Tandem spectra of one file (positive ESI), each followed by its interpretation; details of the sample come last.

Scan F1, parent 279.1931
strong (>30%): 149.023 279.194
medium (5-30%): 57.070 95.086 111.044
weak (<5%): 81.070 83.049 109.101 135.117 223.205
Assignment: Ion formula C15H28NaO3+; adduct and structure open. Another ion of the same compound would help confirm this. RT = 22.8 min

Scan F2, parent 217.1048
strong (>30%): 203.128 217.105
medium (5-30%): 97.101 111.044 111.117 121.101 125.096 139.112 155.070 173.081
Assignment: Small ions: 173.081 C8H13O4+. Formula: undetermined. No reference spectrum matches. RT = 22.8 min

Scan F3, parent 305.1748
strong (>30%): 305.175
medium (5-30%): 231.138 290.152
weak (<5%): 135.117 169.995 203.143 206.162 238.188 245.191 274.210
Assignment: Ion formula C18H25O4+; adduct and structure open. A better scan would help confirm this. (p = 0.97). RT = 23.2 min

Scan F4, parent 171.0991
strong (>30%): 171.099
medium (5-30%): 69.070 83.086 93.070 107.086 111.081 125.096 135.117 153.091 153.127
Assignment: Formula: undetermined. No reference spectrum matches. RT = 23.1 min

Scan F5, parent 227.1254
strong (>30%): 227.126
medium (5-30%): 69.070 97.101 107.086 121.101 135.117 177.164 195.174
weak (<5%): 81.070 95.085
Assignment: Likely formula C10H20O4 ([M+Na]+, ion C10H20NaO4+). (p = 0.85). RT = 23.1 min

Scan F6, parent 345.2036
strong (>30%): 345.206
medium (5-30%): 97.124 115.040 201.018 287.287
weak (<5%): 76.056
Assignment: Ion formula C19H30NaO4+; adduct and structure open. Another ion of the same compound would help confirm this. RT = 23.1 min

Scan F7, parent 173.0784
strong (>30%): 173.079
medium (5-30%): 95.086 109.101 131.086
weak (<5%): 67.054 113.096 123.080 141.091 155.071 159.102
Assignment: Best ion formula, uncertain: C6H14NaO4+. The call may need more than this one scan. RT = 22.9 min

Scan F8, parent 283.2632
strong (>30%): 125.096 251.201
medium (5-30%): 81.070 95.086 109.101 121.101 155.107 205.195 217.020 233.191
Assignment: Main product ions: 205.195 C15H25+, 125.096 C8H13O+, 121.101 C9H13+, 109.101 C8H13+, 95.086 C7H11+, 81.070 C6H9+. Likely formula C18H34O2 ([M+H]+, ion C18H35O2+). (p = 0.84). RT = 23.2 min

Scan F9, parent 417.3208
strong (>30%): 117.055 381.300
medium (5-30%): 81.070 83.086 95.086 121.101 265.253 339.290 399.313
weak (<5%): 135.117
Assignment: Mass differences fit 2 H2O to 381.300. Fragments: 381.300 C23H41O4+, 339.290 C21H39O3+, 117.055 C5H9O3+. Best ion formula, uncertain: C23H45O6+. RT = 22.9 min

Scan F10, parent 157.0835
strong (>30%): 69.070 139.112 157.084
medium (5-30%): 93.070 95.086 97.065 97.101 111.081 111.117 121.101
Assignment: Fragment formulas: 97.065 C6H9O+, 69.070 C5H9+. Likely formula C6H14O3 ([M+Na]+, ion C6H14NaO3+). RT = 23.0 min

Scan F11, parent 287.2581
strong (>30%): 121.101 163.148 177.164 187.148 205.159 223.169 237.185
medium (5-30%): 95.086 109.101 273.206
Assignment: Likely formula C17H34O3 ([M+H]+, ion C17H35O3+). Much of the strong signal is not assigned to this ion. RT = 23.1 min

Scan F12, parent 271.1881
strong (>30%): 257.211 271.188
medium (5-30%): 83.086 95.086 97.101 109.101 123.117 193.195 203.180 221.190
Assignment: Formula: undetermined. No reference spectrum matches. RT = 22.8 min

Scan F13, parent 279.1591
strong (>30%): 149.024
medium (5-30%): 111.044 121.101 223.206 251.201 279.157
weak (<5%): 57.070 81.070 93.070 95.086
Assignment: [M+H]+ of C16H22O4; a weak lead is Dibutyl phthalate, CCCCOC(=O)c1ccccc1C(=O)OCCCC or something close to it. Likely class: Benzene and substituted derivatives. (p = 0.57). RT = 22.9 min.
Ranked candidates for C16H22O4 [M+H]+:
- Dibutyl phthalate, CCCCOC(=O)c1ccccc1C(=O)OCCCC, p=0.57
- Diisobutyl phthalate, CC(C)COC(=O)c1ccccc1C(=O)OCC(C)C, p=0.05
- Di-tert-butyl phthalate, CC(C)(C)OC(=O)c1ccccc1C(=O)OC(C)(C)C, p=0.05
- Octyl hydrogen phthalate, CCCCCCCCOC(=O)c1ccccc1C(=O)O, p=0.04
- di-sec-butyl phthalate, CCC(C)OC(=O)c1ccccc1C(=O)OC(C)CC, p=0.04
- not listed, p=0.25

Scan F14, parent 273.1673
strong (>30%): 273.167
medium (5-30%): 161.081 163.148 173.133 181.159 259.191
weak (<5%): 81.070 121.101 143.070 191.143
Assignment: Small ions: 173.133 C13H17+, 163.148 C12H19+, 121.101 C9H13+, 81.070 C6H9+. Formula: undetermined. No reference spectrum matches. RT = 23.0 min

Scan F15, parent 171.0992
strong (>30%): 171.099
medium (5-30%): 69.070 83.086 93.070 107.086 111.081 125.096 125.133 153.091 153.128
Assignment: Formula: undetermined. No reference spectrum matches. RT = 22.7 min

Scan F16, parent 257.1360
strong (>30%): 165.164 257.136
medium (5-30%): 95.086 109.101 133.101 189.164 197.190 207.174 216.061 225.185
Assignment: Small ions: 133.101 C10H13+, 95.086 C7H11+. Formula: undetermined. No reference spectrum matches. RT = 23.3 min

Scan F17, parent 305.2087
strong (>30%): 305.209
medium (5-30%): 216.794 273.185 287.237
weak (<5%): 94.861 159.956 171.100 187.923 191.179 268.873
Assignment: Ion formula C17H30NaO3+; adduct and structure open. Another ion of the same compound would help confirm this. RT = 23.1 min

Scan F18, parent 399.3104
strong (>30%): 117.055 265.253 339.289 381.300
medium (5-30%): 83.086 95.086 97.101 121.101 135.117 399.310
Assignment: Mass differences fit H2O to 381.300, C2H4O2 to 339.289. Assigned ions: 381.300 C23H41O4+, 339.289 C21H39O3+, 265.253 C18H33O+, 121.101 C9H13+, 117.055 C5H9O3+, 83.086 C6H11+. Best ion formula, uncertain: C23H43O5+. RT = 22.9 min

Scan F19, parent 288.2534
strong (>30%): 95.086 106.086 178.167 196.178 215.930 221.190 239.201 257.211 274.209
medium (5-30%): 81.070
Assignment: Mass differences fit CH5N to 257.211. Best ion formula, uncertain: C16H34NO3+. RT = 23.3 min

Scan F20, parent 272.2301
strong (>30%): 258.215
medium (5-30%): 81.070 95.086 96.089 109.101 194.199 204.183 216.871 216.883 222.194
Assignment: Ion formula C16H31O3+; adduct and structure open. The selected precursor is its M+1 isotope peak. RT = 22.7 min

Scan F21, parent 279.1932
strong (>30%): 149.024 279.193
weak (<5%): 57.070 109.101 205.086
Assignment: Ion formula C15H28NaO3+; adduct and structure open. Another ion of the same compound would help confirm this. RT = 23.2 min

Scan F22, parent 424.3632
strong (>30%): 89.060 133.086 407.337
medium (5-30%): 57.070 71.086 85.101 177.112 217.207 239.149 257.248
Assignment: Mass differences fit NH3 to 407.337. [M+NH4]+ of C22H46O6; probably Laureth-5, CCCCCCCCCCCCOCCOCCOCCOCCOCCO or a near isomer. Likely class: Organooxygen compounds. (p = 0.74). RT = 23.3 min.
Ranked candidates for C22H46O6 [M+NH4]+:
- Laureth-5, CCCCCCCCCCCCOCCOCCOCCOCCOCCO, p=0.74
- not listed, p=0.26

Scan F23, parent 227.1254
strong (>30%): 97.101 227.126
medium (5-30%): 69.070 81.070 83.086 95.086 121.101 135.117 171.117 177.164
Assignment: Likely formula C10H20O4 ([M+Na]+, ion C10H20NaO4+). (p = 0.84). RT = 22.7 min

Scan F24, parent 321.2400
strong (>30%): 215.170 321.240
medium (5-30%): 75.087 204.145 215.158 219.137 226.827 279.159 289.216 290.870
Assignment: Ion formula C18H34NaO3+; adduct and structure open. Another ion of the same compound would help confirm this. RT = 22.9 min

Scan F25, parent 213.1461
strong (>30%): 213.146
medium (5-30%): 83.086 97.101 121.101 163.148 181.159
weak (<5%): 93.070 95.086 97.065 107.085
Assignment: Best ion formula, uncertain: C10H22NaO3+. (p = 0.69). RT = 23.1 min

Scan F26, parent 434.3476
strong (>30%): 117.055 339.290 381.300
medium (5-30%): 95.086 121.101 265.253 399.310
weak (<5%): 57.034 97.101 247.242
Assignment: Best ion formula, uncertain: C23H48NO6+. RT = 23.0 min

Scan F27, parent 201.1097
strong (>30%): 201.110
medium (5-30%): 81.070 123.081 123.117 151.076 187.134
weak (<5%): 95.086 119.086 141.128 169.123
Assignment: Best ion formula, uncertain: C8H18NaO4+. The call may need more than this one scan. RT = 22.9 min

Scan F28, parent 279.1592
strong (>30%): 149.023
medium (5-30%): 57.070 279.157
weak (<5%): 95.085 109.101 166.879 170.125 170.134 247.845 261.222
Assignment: Likely formula C16H22O4 ([M+H]+, ion C16H23O4+). Likely class: Benzene and substituted derivatives. (p = 0.97). RT = 23.2 min.
Ranked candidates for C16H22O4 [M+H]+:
- Dibutyl phthalate, CCCCOC(=O)c1ccccc1C(=O)OCCCC, p=0.30
- Diisobutyl phthalate, CC(C)COC(=O)c1ccccc1C(=O)OCC(C)C, p=0.07
- MEHP, CCCCC(CC)COC(=O)c1ccccc1C(=O)O, p=0.05
- not listed, p=0.58

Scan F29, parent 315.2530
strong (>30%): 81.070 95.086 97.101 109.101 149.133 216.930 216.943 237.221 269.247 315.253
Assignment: Mass differences fit CH2O2 to 269.247. Likely formula C18H34O4 ([M+H]+, ion C18H35O4+). (p = 0.80). RT = 23.0 min

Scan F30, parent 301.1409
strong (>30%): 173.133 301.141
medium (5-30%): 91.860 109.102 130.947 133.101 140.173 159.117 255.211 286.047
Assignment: [M+Na]+ of C16H22O4; a weak lead is Dibutyl phthalate, CCCCOC(=O)c1ccccc1C(=O)OCCCC or something close to it. Another ion of the same compound would help confirm this. (p = 0.53). RT = 22.9 min

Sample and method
Source given for the study: environmental samples
Extract: PPL solid-phase extraction
Method: laboratory 24
Material: algae extract 5% in marine DOM
Title: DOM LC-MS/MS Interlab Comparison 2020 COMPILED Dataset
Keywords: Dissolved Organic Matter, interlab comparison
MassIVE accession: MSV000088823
